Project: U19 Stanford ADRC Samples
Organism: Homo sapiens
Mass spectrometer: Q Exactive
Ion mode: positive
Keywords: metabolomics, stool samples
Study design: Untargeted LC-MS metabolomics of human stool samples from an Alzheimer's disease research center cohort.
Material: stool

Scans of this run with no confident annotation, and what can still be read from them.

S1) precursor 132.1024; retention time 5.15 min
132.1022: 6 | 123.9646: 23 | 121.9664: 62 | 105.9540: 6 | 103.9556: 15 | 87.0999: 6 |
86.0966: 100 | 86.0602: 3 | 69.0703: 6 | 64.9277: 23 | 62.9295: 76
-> Likely formula C6H13NO2 ([M+H]+, ion C6H14NO2+). Much of the strong signal is not assigned to this ion.

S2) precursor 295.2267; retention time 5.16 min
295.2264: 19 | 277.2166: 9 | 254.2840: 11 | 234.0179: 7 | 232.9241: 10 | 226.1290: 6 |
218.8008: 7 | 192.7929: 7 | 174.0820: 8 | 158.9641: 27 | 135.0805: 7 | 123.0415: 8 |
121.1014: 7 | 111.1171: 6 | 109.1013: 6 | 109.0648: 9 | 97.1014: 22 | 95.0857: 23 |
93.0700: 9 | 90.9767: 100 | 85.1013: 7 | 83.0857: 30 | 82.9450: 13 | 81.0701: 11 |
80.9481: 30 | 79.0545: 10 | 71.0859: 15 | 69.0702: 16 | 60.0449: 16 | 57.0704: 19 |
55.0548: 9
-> Best ion formula, uncertain: C18H31O3+. Much of the strong signal is not assigned to this ion.

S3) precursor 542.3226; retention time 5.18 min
484.2525: 3 | 483.2482: 13 <C23H41NaO7P+> | 245.0479: 8 | 184.0737: 8 | 166.0945: 2 | 165.0912: 20 <C10H13O2+> |
146.9820: 15 <C2H5NaO4P+> | 133.0863: 3 | 105.1105: 5 | 104.1071: 100 <C5H14NO+> | 95.0858: 2 | 89.0598: 5 |
86.0966: 13 <C5H12N+> | 81.0701: 4
-> Likely formula C26H50NO7P ([M+Na]+, ion C26H50NNaO7P+). Class: Glycerophospholipids. Estimated probability 0.92.

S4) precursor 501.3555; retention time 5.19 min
501.3542: 10 <precursor> | 410.1897: 4 | 363.1809: 8 | 356.9109: 3 | 348.6505: 3 | 319.1540: 53 |
301.1431: 6 | 249.1847: 3 | 220.9350: 7 | 149.0600: 100 <C9H9O2+> | 149.0234: 9 <C8H5O3+> | 141.1783: 3 |
105.0336: 90 <C7H5O+> | 100.9948: 4 | 90.9767: 14 | 64.9780: 4 | 60.0434: 3 | 56.9638: 3
-> Best ion formula, uncertain: C29H50NaO5+. A better scan would help confirm this. Estimated probability 0.73.
Candidates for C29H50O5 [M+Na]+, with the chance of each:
2-[2-(2-hexadecoxyethoxy)ethoxy]ethyl benzoate, CCCCCCCCCCCCCCCCOCCOCCOCCOC(=O)c1ccccc1 (0.31)
something else (0.69)

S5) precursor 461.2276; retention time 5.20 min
461.2276: 100 <precursor> | 427.3070: 6 | 405.1653: 13 <C16H31NaO8P+> | 389.1696: 6 <C16H31NaO7P+> | 387.1543: 10 <C16H29NaO7P+> | 359.1605: 8 <C15H29NaO6P+> |
315.0969: 25 <C12H21NaO6P+> | 287.1018: 7 <C11H21NaO5P+> | 259.0349: 22 <C8H13NaO6P+> | 226.7478: 5 | 180.1275: 5 | 179.0681: 21 <C8H12NaO3+> |
175.0131: 14 <C4H9NaO4P+> | 165.0912: 80 <C10H13O2+> | 160.8879: 4 | 135.0804: 5 <C9H11O+> | 120.0889: 4 | 119.0858: 16 <C9H11+> |
107.0858: 5 <C8H11+> | 90.9765: 12 | 86.0601: 6 | 78.9915: 4 | 71.0296: 4 | 53.0446: 4 |
52.9505: 4
-> Best ion formula, uncertain: C20H39NaO8P+. Estimated probability 0.65.

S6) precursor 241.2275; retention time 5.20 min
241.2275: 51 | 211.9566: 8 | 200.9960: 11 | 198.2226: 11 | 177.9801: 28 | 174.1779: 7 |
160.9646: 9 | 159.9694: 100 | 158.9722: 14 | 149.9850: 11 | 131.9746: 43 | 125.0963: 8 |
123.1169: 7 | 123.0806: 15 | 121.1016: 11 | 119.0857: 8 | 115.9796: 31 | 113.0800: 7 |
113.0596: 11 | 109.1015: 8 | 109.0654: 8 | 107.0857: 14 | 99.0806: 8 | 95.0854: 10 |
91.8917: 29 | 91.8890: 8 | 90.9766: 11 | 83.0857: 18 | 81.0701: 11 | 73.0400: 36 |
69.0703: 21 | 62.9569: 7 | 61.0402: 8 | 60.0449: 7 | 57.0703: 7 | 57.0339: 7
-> Best ion formula, uncertain: C14H29N2O+. This ion alone may not settle the call. Much of the strong signal is not assigned to this ion.

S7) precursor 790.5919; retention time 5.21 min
629.9698: 5 | 626.3749: 5 | 403.4278: 5 | 347.9659: 4 | 332.6838: 5 | 221.7772: 5 |
175.1331: 11 <C9H19O3+> | 174.0217: 5 | 173.1329: 5 <C13H17+> | 136.9359: 4 | 117.0912: 32 <C6H13O2+> | 115.0756: 6 <C6H11O2+> |
89.0597: 6 <C4H9O2+> | 74.8813: 4 | 59.0496: 100 <C3H7O+> | 57.0340: 9 <C3H5O+>
-> Likely CC(O)COC(C)COC(C)COC(C)COC(C)COC(C)COC(C)COC(C)COC(C)COC(C)COC(C)COC(C)COC(C)CO (C39H80O14, [M+NH4]+). Class: Organooxygen compounds. Estimated probability 0.75.
Candidates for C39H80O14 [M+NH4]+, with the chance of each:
CC(O)COC(C)COC(C)COC(C)COC(C)COC(C)COC(C)COC(C)COC(C)COC(C)COC(C)COC(C)COC(C)CO (0.75)
something else (0.25)

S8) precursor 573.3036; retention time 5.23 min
317.0632: 3 | 314.2773: 25 | 313.2739: 100 <C19H37O3+> | 239.2369: 3 | 155.0106: 31 <C3H8O5P+> | 123.1172: 3 |
109.1014: 5 <C8H13+> | 109.0287: 2 | 98.9843: 11 <H4O4P+> | 97.1013: 4 | 95.0856: 8 <C7H11+> | 85.1013: 9 <C6H13+> |
83.0856: 6 <C6H11+> | 81.0701: 6 <C6H9+> | 81.0337: 2 | 71.0859: 10 <C5H11+> | 69.0703: 3 | 67.0546: 2 |
57.0704: 16 <C4H9+> | 57.0340: 3
-> Likely the lipid LPI 16:0 (C25H49O12P, [M+H]+). Estimated probability 0.78.
